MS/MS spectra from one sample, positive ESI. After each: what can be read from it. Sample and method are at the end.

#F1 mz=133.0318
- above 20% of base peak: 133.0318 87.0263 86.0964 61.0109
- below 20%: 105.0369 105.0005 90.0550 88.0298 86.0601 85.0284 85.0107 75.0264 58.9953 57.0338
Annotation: Losses from the precursor: CH2O2 to 87.0263, CH4S to 85.0284. Small ions: 85.0284 C4H5O2+. Retention 24 s.

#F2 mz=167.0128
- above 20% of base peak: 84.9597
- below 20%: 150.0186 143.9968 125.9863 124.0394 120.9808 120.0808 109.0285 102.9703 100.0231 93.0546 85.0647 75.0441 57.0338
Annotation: Likely inorganic or metal-containing ion. This scan alone may not settle the call. (p = 0.78). Retention 24 s.

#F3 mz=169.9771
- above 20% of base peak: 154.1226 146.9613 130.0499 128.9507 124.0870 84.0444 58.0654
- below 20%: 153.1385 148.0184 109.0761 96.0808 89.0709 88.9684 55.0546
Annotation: No confident match or formula. Retention 25 s.

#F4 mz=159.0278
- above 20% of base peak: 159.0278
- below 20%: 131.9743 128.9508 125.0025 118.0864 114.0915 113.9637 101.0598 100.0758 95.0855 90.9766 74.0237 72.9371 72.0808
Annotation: Composition C5H4N4NaO+; not identified further. Another ion of the same compound would help confirm this. Retention 25 s.

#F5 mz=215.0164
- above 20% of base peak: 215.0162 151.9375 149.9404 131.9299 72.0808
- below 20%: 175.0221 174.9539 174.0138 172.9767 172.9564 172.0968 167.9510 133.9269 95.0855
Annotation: Best ion formula, uncertain: C6H8NaO7+. This spectrum alone may not be enough to confirm it. Much of the strong signal is not assigned to this ion. Retention 25 s.

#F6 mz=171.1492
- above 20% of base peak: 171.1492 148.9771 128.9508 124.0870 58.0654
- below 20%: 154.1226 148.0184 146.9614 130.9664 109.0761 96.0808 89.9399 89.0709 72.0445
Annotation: Likely formula C9H18N2O ([M+H]+, ion C9H19N2O+). Retention 26 s.

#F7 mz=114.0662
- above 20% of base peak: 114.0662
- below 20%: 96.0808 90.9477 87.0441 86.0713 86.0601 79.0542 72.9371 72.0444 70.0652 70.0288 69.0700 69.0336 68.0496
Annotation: Likely formula C4H7N3O ([M+H]+, ion C4H8N3O+). Retention 27 s.

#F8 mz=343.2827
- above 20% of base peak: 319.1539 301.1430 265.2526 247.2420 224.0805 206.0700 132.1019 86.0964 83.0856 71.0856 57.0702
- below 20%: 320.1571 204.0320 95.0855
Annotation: Small ions: 132.1019 C6H14NO2+, 95.0855 C7H11+, 86.0964 C5H12N+, 83.0856 C6H11+, 71.0856 C5H11+, 57.0702 C4H9+. Retention 28 s.

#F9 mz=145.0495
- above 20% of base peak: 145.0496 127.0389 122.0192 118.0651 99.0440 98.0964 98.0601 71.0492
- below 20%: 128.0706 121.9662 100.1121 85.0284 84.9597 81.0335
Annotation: Composition C6H9O4+; not identified further. Retention 29 s.

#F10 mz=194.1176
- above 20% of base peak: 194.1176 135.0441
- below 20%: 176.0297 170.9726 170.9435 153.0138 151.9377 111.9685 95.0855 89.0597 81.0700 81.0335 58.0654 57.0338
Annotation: Likely formula C11H15NO2 ([M+H]+, ion C11H16NO2+). (p = 0.77). Retention 30 s.
Peaks: 194.1176 = C11H16NO2+ (precursor) | 135.0441 = C8H7O2+ | 95.0855 = C7H11+ | 81.0700 = C6H9+ | 81.0335 = C5H5O+ | 58.0654 = C3H8N+ | 57.0338 = C3H5O+

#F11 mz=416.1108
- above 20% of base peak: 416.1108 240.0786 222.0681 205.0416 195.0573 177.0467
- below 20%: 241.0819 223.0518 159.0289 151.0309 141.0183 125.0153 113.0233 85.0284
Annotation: Likely formula C18H22ClNO8 ([M+H]+, ion C18H23ClNO8+). (p = 0.75). Retention 31 s.
Peaks: 416.1108 = C18H23ClNO8+ (precursor) | 240.0786 = C12H15ClNO2+ | 223.0518 = C12H12ClO2+ | 222.0681 = C12H13ClNO+ | 205.0416 = C12H10ClO+ | 195.0573 = C11H12ClO+ | 177.0467 = C11H10Cl+ | 159.0289 = C6H7O5+ | 151.0309 = C9H8Cl+ | 141.0183 = C6H5O4+ | 125.0153 = C7H6Cl+ | 113.0233 = C5H5O3+ | 85.0284 = C4H5O2+
Chance of each structure for C18H22ClNO8 [M+H]+: NC1(c2ccccc2Cl)CCCC(OC2OC(C(=O)O)C(O)C(O)C2O)C1=O (in silico): 0.13 | none of these: 0.87

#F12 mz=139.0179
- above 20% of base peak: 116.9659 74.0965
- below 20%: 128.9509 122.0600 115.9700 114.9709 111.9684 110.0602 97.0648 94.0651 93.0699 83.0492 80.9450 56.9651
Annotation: Unknown. Retention 31 s.

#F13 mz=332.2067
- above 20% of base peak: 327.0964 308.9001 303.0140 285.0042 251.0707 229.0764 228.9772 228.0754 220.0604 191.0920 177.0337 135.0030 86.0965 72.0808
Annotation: Best ion formula, uncertain: C16H30NO6+. This spectrum alone may not be enough to confirm it. Much of the strong signal is not assigned to this ion. Retention 33 s.

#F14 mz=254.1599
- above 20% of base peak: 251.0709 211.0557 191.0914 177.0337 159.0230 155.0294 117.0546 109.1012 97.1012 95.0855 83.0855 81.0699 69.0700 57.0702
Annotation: Best ion formula, uncertain: C10H24NO6+. This spectrum alone may not be enough to confirm it. (p = 0.67). Retention 33 s.
Peaks: 191.0914 = C8H15O5+ | 117.0546 = C5H9O3+ | 109.1012 = C8H13+ | 97.1012 = C7H13+ | 95.0855 = C7H11+ | 83.0855 = C6H11+ | 81.0699 = C6H9+ | 69.0700 = C5H9+ | 57.0702 = C4H9+

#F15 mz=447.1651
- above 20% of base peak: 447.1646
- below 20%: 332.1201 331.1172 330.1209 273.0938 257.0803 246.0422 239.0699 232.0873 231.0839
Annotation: Unknown. Retention 34 s.

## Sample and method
Instrument: Q Exactive
Preparation in this study: Polar C18 column, positive polarity, Q Exactive Plus, data-dependent MS2.
Study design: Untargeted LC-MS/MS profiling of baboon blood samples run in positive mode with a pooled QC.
Run type: pooled QC
Method: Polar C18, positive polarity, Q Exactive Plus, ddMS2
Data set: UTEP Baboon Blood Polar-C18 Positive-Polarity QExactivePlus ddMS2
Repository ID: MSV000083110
